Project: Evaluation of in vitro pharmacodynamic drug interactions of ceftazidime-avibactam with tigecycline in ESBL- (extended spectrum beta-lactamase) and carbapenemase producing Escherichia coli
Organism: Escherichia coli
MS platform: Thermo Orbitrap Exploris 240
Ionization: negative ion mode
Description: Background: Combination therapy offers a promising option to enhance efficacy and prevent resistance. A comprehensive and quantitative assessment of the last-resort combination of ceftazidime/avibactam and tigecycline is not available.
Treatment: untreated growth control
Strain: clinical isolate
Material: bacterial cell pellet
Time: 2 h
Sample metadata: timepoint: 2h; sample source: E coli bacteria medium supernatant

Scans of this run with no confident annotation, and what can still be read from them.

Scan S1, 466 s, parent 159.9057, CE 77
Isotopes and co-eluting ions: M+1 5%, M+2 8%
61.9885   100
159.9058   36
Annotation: Likely inorganic or metal-containing ion. This scan alone may not settle the call. Confidence 0.68.

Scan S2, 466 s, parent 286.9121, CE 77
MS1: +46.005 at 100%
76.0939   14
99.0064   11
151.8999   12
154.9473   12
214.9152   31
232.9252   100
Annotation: Likely inorganic or metal-containing ion. This scan alone may not settle the call. Confidence 0.78.

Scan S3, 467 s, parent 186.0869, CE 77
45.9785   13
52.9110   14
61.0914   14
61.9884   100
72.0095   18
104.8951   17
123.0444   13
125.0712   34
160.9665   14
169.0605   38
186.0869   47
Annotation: Precursor loses NH3 to 169.0605. The spectrum may be mixed.

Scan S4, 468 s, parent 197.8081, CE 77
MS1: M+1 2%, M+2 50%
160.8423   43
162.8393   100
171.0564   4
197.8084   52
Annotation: Likely inorganic or metal-containing ion. This scan alone may not settle the call. Confidence 0.78.

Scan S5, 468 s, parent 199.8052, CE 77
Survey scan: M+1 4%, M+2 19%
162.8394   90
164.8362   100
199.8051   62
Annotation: Likely inorganic or metal-containing ion. This scan alone may not settle the call. Confidence 0.78.

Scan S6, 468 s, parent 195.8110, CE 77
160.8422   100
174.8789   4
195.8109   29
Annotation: Likely inorganic or metal-containing ion. This scan alone may not settle the call. Confidence 0.78.

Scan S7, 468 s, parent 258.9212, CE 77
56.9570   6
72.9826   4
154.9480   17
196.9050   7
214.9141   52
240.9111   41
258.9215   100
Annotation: Likely inorganic or metal-containing ion. Confidence 0.80.

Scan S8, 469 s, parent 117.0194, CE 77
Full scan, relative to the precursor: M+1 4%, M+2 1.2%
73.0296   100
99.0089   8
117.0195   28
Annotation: Tentatively Succinic acid, O=C(O)CCC(=O)O or a related isomer (C4H6O4, [M-H]-). Confidence 0.62.
Peak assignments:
- m/z 73.0296 C3H5O2-
- m/z 99.0089 C4H3O3-
- m/z 117.0195 precursor
Candidates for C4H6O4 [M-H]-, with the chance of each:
- Succinic acid, O=C(O)CCC(=O)O, p=0.47
- not listed, p=0.53

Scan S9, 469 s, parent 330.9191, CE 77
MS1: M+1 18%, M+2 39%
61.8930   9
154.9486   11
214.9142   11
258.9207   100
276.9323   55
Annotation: Likely inorganic or metal-containing ion. Confidence 0.80.

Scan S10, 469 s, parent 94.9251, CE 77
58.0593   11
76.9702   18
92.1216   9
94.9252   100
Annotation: Likely inorganic or metal-containing ion. This scan alone may not settle the call. Confidence 0.78.

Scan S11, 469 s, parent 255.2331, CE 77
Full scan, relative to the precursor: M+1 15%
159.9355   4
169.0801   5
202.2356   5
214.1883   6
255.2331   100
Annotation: Composition C16H31O2-; not identified further.

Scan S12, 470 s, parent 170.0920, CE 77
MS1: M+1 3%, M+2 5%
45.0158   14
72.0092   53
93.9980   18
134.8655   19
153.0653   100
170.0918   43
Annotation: Precursor loses NH3 to 153.0653.

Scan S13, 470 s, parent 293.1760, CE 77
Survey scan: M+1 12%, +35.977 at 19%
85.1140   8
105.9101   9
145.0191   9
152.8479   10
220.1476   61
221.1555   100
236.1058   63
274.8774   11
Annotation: Candidate ion formulas, none certain: C17H25O4- (63% of fragment height).

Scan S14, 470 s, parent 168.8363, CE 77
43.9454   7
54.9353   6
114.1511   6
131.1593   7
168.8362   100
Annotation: Likely inorganic or metal-containing ion. This scan alone may not settle the call. Confidence 0.78.

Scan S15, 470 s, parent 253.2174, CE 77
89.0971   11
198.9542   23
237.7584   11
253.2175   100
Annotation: Composition C16H29O2-; not identified further. The spectrum may be mixed.

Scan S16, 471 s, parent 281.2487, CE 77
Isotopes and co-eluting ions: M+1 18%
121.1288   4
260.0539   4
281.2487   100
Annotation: Composition C18H33O2-; not identified further. This scan alone may not settle the call.

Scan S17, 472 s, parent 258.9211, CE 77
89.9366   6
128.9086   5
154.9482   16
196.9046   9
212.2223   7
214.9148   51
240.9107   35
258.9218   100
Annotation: Likely inorganic or metal-containing ion. Confidence 0.80.

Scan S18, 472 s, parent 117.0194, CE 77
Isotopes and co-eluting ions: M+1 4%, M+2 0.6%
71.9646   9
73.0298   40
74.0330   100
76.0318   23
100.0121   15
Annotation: Likely formula C4H6O4 ([M-H]-, ion C4H5O4-). Some main peaks are unassigned, so the spectrum may be mixed.

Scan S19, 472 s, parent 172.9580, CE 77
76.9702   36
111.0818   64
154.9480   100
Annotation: Likely inorganic or metal-containing ion. Confidence 0.80. The spectrum may be mixed.

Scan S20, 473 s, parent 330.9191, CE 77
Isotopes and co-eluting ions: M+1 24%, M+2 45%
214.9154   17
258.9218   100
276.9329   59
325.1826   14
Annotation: Likely inorganic or metal-containing ion. Confidence 0.80.

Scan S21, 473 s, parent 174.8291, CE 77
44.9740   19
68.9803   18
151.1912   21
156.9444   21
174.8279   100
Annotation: Likely inorganic or metal-containing ion. Confidence 0.65.

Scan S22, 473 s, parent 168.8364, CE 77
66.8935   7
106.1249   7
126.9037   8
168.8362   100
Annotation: Likely inorganic or metal-containing ion. This scan alone may not settle the call. Confidence 0.78.

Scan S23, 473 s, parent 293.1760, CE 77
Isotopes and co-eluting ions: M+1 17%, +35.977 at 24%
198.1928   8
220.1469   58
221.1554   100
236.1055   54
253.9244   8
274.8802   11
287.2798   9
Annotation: Candidate ion formulas, none certain: C17H25O4- (67% of fragment height).

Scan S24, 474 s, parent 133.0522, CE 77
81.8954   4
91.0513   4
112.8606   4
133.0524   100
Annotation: Best ion formula, uncertain: C6H5N4-. The spectrum may be mixed.

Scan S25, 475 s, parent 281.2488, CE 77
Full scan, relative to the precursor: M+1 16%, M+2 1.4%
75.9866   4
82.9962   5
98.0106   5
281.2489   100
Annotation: Composition C18H33O2-; not identified further.

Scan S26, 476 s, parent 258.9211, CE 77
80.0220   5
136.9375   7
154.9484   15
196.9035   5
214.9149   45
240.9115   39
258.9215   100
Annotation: Likely inorganic or metal-containing ion. Confidence 0.80.

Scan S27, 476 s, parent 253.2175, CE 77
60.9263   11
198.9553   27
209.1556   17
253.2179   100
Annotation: Composition C16H29O2-; not identified further. The spectrum may be mixed.

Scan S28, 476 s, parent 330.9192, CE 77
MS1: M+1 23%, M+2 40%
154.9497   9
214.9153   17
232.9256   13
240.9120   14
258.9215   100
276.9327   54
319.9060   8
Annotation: Likely inorganic or metal-containing ion. Confidence 0.80.

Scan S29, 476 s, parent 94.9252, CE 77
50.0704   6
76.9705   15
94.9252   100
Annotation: Likely inorganic or metal-containing ion. This scan alone may not settle the call. Confidence 0.78.
